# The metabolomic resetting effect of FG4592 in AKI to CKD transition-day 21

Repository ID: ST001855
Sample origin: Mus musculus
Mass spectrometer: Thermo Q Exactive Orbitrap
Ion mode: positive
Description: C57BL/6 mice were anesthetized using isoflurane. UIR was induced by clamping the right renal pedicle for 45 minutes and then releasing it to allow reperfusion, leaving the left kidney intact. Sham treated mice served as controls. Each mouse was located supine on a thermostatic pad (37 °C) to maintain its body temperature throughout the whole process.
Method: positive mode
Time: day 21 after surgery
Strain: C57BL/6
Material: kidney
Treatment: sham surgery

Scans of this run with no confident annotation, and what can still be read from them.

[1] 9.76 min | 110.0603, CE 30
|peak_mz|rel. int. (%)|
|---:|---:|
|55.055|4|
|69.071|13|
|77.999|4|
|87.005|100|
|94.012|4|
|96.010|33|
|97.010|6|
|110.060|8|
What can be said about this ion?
Best ion formula, uncertain: C6H8NO+. Possibly formed in the source. Some main peaks are unassigned, so the spectrum may be mixed. The spectrum may be mixed.

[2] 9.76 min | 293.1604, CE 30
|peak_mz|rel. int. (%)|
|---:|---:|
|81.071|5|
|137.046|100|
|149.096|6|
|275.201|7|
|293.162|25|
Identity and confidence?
Formula candidates: C14H21N4O3+ (score 0.88, explains 80%). The first would be C14H20N4O3 as [M+H]+. Assuming C14H21N4O3+: main product ions: 149.096 C10H13O+, 137.046 C5H5N4O+, 81.071 C6H9+.

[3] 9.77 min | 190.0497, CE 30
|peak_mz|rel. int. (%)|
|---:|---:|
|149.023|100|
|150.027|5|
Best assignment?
Best ion formula, uncertain: C10H8NO3+. Estimated probability 0.57.
Fragment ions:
149.023: C8H5O3+

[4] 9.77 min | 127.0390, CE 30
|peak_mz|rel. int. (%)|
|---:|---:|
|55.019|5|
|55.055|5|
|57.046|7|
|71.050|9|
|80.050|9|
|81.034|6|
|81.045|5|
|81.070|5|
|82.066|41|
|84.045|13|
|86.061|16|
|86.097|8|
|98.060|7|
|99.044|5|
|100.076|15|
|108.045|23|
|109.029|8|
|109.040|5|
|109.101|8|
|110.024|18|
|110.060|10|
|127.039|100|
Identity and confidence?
Fragments with one fitting formula: 109.029 C6H5O2+, 99.044 C5H7O2+, 81.045 C4H5N2+, 81.034 C5H5O+, 71.050 C4H7O+. The spectrum may be mixed.

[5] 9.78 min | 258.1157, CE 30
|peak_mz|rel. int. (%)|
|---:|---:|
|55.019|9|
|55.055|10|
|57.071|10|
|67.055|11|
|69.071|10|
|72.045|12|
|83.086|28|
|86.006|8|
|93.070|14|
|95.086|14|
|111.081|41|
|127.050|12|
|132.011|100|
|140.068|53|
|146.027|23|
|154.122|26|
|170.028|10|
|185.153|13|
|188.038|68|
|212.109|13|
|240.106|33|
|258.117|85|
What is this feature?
Best ion formula, uncertain: C12H20NO3S+. Estimated probability 0.59.
Fragment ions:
55.019: C3H3O+
55.055: C4H7+
57.071: C4H9+
67.055: C5H7+
69.071: C5H9+
72.045: C3H6NO+
83.086: C6H11+
86.006: C3H4NS+
93.070: C7H9+
95.086: C7H11+
111.081: C7H11O+
132.011: C4H6NO2S+
146.027: C5H8NO2S+
154.122: C9H16NO+
170.028: C7H8NO2S+
188.038: C7H10NO3S+
240.106: C12H18NO2S+
258.117: C12H20NO3S+ precursor

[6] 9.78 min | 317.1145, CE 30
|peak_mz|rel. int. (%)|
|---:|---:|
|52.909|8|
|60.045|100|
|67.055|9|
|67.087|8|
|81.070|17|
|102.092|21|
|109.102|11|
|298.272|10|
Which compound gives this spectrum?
Ion formula C16H22KO4+; adduct and structure open. Another ion of the same compound would help confirm this. Some main peaks are unassigned, so the spectrum may be mixed.

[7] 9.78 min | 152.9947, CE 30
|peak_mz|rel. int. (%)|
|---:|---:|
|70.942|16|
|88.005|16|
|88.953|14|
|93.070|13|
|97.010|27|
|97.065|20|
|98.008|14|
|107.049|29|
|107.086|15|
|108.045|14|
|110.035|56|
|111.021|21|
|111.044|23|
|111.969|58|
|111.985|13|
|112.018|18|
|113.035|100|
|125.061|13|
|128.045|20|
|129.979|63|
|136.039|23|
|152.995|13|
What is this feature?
Not annotated. The spectrum may be mixed.

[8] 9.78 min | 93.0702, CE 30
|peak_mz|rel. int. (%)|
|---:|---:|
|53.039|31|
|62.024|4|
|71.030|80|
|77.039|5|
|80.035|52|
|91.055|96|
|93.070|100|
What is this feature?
Best ion formula, uncertain: C7H9+. The call may need more than this one scan.

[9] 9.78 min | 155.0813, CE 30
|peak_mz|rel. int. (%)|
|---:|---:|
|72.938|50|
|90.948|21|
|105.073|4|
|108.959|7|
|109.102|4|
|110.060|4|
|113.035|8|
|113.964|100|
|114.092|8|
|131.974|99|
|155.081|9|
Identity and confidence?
Likely inorganic or metal-containing ion. Estimated probability 0.80. The spectrum may be mixed.

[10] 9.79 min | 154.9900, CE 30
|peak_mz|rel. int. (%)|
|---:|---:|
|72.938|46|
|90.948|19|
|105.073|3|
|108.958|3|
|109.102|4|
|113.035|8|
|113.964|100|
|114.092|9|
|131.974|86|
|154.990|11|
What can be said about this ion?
Likely inorganic or metal-containing ion. Estimated probability 0.80.

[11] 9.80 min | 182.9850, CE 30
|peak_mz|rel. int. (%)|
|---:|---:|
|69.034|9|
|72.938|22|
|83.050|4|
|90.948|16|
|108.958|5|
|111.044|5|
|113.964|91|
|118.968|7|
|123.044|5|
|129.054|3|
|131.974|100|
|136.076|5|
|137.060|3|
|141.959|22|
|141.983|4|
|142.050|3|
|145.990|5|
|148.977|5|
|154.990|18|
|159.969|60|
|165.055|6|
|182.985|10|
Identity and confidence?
Likely inorganic or metal-containing ion. Estimated probability 0.80.

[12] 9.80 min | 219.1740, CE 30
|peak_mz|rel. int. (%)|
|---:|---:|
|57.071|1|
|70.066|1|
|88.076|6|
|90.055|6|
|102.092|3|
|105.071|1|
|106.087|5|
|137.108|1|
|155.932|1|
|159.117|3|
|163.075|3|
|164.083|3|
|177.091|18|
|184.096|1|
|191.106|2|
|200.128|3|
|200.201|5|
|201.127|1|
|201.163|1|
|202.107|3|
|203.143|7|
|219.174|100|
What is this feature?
Best ion formula, uncertain: C15H23O+. The call may need more than this one scan.

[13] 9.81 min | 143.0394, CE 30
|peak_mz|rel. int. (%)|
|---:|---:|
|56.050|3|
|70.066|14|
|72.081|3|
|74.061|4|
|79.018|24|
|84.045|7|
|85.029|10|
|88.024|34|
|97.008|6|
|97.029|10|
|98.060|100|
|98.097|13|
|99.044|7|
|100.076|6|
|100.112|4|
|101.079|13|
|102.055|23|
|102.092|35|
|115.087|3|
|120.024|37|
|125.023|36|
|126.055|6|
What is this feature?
Fragments with one fitting formula: 98.060 C5H8NO+, 84.045 C4H6NO+, 70.066 C4H8N+. The spectrum may be mixed.

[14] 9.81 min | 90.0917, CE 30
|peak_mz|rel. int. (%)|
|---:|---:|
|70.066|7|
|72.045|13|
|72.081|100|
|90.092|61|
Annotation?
[M+H]+ of C4H11NO, probably Dimethylethanolamine, CN(C)CCO. Class: Organonitrogen compounds. Estimated probability 0.77. The spectrum may be mixed.
Chance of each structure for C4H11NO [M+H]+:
Dimethylethanolamine, CN(C)CCO (77%)
something else (23%)
Fragment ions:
72.081: C4H10N+
90.092: C4H12NO+ precursor

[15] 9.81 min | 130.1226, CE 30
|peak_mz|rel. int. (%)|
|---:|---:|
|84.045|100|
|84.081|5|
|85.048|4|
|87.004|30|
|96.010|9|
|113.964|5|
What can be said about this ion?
Best ion formula, uncertain: C7H16NO+. Some main peaks are unassigned, so the spectrum may be mixed. The spectrum may be mixed.

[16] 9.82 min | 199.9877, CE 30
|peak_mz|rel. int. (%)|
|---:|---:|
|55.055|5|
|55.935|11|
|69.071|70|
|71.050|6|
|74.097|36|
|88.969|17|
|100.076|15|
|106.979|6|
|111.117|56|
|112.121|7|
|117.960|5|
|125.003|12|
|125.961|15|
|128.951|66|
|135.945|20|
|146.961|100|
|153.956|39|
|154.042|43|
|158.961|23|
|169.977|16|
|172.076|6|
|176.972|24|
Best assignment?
Likely iron adduct ion: FeC5H8N2O3+. Estimated probability 0.96.

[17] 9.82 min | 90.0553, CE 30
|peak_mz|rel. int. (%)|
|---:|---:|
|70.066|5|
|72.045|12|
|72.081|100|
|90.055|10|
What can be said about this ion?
Ion formula C3H8NO2+; adduct and structure open. Some main peaks are unassigned, so the spectrum may be mixed. The spectrum may be mixed.

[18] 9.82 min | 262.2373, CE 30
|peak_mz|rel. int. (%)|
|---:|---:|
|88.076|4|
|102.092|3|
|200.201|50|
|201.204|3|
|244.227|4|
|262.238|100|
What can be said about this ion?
[M+H]+ of C14H31NO3, probably 2-[2-(2-hydroxyethoxy)ethyl-octylamino]ethanol, CCCCCCCCN(CCO)CCOCCO. Class: Organonitrogen compounds. Estimated probability 0.70.
Chance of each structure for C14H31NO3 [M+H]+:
2-[2-(2-hydroxyethoxy)ethyl-octylamino]ethanol, CCCCCCCCN(CCO)CCOCCO (70%)
something else (30%)
Fragment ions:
88.076: C4H10NO+
102.092: C5H12NO+
200.201: C12H26NO+ (piece *CCN(CCO)CCCCCCCC)
244.227: C14H30NO2+
262.238: C14H32NO3+ precursor

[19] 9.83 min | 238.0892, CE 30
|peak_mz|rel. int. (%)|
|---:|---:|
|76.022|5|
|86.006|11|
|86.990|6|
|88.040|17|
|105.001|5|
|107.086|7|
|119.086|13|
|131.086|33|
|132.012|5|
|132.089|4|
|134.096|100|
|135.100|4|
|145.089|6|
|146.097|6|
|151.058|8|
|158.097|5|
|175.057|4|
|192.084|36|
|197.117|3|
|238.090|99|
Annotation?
[M+H]+ of C12H15NO2S; a weak lead is 2-(3,4-dimethylphenyl)-1,3-thiazolidine-4-carboxylic acid, Cc1ccc(C2NC(C(=O)O)CS2)cc1C or something close to it. Class: Carboxylic acids and derivatives. Estimated probability 0.51.
Chance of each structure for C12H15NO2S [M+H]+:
2-(3,5-dimethylphenyl)-1,3-thiazolidine-4-carboxylic acid, Cc1cc(C)cc(C2NC(C(=O)O)CS2)c1 (30%)
2-(3,4-dimethylphenyl)-1,3-thiazolidine-4-carboxylic acid, Cc1ccc(C2NC(C(=O)O)CS2)cc1C (27%)
2-(2,5-dimethylphenyl)-1,3-thiazolidine-4-carboxylic acid, Cc1ccc(C)c(C2NC(C(=O)O)CS2)c1 (3%)
something else (40%)
Fragment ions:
76.022: C2H6NS+
86.006: C3H4NS+
86.990: C3H3OS+
88.040: C3H6NO2+
105.001: C3H5O2S+
107.086: C8H11+
119.086: C9H11+
131.086: C10H11+
132.012: C4H6NO2S+
134.096: C9H12N+
146.097: C10H12N+
151.058: C9H11S+
158.097: C11H12N+
192.084: C11H14NS+
238.090: C12H16NO2S+ precursor

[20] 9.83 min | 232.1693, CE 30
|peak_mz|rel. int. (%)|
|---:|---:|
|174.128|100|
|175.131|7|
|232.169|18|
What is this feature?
Likely formula C15H21NO ([M+H]+, ion C15H22NO+). Estimated probability 0.89.
Fragment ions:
174.128: C12H16N+
232.169: C15H22NO+ precursor

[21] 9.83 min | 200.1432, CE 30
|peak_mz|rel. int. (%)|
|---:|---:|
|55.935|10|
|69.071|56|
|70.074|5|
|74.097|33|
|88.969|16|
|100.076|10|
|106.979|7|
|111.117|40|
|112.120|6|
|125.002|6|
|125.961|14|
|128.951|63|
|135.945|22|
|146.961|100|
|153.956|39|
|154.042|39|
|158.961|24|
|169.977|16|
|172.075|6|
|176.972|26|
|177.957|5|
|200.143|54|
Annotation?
Likely inorganic or metal-containing ion. Estimated probability 0.80. The spectrum may be mixed.

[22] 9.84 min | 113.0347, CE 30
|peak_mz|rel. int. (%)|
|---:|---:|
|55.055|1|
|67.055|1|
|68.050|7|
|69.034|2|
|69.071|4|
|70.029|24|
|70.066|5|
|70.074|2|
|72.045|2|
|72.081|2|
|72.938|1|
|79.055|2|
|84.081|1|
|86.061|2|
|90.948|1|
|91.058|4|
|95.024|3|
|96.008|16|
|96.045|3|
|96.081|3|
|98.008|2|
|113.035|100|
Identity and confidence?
Tentatively Uracil, O=c1cc[nH]c(=O)[nH]1 (C4H4N2O2, [M+H]+). Estimated probability 0.56.
Chance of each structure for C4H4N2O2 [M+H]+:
Uracil, O=c1cc[nH]c(=O)[nH]1 (56%)
something else (44%)
Fragment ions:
70.029: C3H4NO+
95.024: C4H3N2O+
96.008: C4H2NO2+
113.035: C4H5N2O2+ precursor
